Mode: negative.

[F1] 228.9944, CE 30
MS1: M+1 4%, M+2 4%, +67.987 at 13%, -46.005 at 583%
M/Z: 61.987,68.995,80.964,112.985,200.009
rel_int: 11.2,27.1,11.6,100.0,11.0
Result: Ion formula probably C4H3F6O4-. RT 741 s.

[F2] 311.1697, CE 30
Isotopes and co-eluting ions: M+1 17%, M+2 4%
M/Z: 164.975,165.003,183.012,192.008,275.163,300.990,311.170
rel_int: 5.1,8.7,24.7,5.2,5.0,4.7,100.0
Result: Ion formula probably C17H27O3S-. A better scan would help confirm this. RT 742 s.
Ranked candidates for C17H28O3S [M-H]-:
  4-undecan-3-ylbenzenesulfonic acid, CCCCCCCCC(CC)c1ccc(S(=O)(=O)O)cc1 (0.26)
  C11-LAS, CCCCCCC(CCCC)c1ccc(S(=O)(=O)O)cc1 (0.04)
  not listed (0.70)

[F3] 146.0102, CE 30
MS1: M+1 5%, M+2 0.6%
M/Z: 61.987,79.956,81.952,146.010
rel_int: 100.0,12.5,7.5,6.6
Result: Likely inorganic or metal-containing ion. A better scan would help confirm this. RT 742 s.

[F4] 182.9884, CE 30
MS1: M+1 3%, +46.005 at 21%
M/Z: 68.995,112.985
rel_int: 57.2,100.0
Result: Ion formula probably C3HF6O2-. RT 743 s.

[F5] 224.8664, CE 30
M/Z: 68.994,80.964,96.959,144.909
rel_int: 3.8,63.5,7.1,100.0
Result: Likely inorganic or metal-containing ion. RT 743 s.

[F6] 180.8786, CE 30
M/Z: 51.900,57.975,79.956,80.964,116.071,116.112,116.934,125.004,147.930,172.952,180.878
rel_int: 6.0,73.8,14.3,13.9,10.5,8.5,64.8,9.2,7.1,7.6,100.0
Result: Likely inorganic or metal-containing ion. RT 743 s.

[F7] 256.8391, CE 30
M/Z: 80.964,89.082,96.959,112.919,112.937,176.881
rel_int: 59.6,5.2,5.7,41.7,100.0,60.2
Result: Likely inorganic or metal-containing ion. RT 743 s.

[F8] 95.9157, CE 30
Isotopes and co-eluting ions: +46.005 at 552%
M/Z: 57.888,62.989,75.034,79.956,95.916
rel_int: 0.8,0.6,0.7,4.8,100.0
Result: Likely inorganic or metal-containing ion. RT 744 s.

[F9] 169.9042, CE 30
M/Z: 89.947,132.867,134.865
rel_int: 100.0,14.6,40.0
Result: Likely inorganic or metal-containing ion. The spectrum may be mixed. RT 745 s.

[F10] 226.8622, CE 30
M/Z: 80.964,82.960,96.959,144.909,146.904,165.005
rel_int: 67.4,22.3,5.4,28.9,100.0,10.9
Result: Likely inorganic or metal-containing ion. RT 745 s.

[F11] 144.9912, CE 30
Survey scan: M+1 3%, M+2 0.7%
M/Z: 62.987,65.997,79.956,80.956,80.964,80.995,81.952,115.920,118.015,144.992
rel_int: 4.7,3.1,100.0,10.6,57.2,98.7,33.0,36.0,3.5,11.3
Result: Likely inorganic or metal-containing ion. RT 745 s.

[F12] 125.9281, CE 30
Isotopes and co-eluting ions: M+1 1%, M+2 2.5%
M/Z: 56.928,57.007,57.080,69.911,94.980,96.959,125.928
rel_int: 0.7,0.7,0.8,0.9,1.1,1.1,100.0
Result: Likely inorganic or metal-containing ion. RT 745 s.

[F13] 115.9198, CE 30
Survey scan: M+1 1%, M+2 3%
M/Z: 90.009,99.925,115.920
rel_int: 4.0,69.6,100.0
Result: Likely inorganic or metal-containing ion. RT 745 s.

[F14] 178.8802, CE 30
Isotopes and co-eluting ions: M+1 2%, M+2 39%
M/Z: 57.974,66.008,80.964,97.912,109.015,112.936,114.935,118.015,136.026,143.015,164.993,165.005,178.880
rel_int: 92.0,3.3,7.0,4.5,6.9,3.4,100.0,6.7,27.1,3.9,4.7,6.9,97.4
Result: Likely inorganic or metal-containing ion. RT 746 s.

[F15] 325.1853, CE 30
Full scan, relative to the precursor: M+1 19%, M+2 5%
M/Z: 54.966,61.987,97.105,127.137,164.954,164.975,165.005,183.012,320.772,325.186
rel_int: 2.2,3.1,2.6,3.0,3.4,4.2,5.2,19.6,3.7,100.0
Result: Composition C18H29O3S-; not identified further. A better scan would help confirm this. RT 746 s.

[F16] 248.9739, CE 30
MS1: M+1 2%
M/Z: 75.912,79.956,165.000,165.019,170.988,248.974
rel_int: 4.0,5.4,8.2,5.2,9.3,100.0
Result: Likely inorganic or metal-containing ion. A better scan would help confirm this. RT 747 s.

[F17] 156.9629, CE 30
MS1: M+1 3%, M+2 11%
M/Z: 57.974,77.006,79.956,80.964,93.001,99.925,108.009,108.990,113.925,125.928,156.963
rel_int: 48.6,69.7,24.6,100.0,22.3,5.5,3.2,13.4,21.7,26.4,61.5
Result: Likely inorganic or metal-containing ion. RT 747 s.

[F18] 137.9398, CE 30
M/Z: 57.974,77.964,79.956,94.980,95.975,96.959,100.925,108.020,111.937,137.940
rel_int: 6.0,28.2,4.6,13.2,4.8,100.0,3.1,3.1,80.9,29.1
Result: Likely inorganic or metal-containing ion. The spectrum may be mixed. RT 747 s.

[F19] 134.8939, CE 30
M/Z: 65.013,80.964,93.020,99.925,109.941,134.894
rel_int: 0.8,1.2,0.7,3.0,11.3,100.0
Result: Likely inorganic or metal-containing ion. RT 748 s.

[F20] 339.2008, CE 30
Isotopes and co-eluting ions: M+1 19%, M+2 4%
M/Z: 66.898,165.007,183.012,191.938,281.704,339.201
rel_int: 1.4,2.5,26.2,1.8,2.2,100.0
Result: Ion formula probably C19H31O3S-. RT 748 s.
Ranked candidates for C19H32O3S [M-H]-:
  4-tridecan-3-ylbenzenesulfonic acid, CCCCCCCCCCC(CC)c1ccc(S(=O)(=O)O)cc1 (0.10)
  not listed (0.90)

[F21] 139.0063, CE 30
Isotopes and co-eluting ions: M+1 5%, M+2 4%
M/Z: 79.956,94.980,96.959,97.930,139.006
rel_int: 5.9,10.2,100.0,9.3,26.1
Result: Mass differences fit C3H6 to 96.959. Likely formula C3H8O4S ([M-H]-, ion C3H7O4S-). RT 748 s.
Ranked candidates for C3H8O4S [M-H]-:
  propan-2-yl hydrogen sulfate, CC(C)OS(=O)(=O)O (0.24)
  propyl hydrogen sulfate, CCCOS(=O)(=O)O (0.21)
  2-hydroxypropane-1-sulfonic acid, CC(O)CS(=O)(=O)O (0.05)
  not listed (0.50)

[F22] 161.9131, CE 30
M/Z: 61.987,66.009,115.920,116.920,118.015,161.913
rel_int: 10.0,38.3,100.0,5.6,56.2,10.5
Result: Likely inorganic or metal-containing ion. RT 748 s.

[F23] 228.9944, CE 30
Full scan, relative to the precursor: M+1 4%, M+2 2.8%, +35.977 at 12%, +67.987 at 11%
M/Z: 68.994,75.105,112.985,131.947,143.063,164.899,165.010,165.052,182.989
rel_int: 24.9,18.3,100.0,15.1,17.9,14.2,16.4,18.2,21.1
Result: Ion formula probably C4H3F6O4-. A better scan would help confirm this. RT 748 s.

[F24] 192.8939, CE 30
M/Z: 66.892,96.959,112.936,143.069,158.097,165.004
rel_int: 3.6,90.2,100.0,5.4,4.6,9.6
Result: Likely inorganic or metal-containing ion. RT 749 s.

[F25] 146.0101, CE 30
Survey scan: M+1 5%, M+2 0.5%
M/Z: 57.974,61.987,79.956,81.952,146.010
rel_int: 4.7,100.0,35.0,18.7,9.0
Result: Likely inorganic or metal-containing ion. RT 749 s.

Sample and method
Sample origin: Homo sapiens
Mass spectrometer: Thermo Q Exactive Orbitrap
Sample: treatment: normoxia (control); time: 24 h; material: cultured cells; strain: T24 bladder cancer cell line; method: negative mode, reversed phase; chromatography: Reversed phase; Acquity UPLC HSS T3 (150 x 2.1mm,1.8um)
Data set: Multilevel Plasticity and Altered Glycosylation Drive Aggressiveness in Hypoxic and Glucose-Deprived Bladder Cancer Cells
